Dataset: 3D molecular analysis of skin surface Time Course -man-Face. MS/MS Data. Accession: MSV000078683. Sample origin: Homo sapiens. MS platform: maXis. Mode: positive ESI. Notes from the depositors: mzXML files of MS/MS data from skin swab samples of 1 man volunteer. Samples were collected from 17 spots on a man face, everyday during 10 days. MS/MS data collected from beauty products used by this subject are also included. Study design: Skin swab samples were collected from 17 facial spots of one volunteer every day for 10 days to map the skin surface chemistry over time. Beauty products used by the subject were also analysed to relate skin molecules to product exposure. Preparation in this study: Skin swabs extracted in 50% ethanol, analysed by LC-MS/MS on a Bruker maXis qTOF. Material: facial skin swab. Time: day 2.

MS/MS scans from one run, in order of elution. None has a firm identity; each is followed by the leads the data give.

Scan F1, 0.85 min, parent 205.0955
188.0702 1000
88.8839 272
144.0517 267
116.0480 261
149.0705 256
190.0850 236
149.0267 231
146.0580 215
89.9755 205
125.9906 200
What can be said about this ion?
Ion formula probably C11H13N2O2+.

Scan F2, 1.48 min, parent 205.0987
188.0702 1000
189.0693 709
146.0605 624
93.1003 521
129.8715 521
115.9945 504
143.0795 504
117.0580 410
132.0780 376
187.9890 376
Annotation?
Ion C11H13N2O2+, likely [M+H]+ of C11H12N2O2; structure open. Some main peaks are unassigned, so the spectrum may be mixed.

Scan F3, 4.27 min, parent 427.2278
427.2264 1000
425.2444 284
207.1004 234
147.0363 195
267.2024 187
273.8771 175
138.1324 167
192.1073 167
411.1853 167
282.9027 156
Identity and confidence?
Ion formula probably C21H34F2NaO5+. Another ion of the same compound would help confirm this. Some main peaks are unassigned, so the spectrum may be mixed.

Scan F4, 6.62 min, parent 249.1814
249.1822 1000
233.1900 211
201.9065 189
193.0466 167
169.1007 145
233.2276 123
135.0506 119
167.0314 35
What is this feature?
Ion formula probably C14H26NaO2+. Another ion of the same compound would help confirm this.

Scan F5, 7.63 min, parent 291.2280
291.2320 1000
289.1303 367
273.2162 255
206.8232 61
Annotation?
Ion formula probably C17H32NaO2+. Another ion of the same compound would help confirm this.

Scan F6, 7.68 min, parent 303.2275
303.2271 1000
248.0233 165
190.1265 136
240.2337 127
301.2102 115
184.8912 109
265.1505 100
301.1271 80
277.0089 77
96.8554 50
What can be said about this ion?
Ion formula probably C18H32NaO2+. Another ion of the same compound would help confirm this.

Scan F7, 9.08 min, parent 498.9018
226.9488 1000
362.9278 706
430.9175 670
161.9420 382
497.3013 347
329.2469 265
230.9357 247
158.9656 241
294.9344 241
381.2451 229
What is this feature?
Likely inorganic or metal-containing ion. Estimated probability 0.65.

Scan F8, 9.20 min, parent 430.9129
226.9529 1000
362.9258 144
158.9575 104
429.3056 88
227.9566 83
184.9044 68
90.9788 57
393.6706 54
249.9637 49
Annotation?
Likely inorganic or metal-containing ion. Estimated probability 0.80.
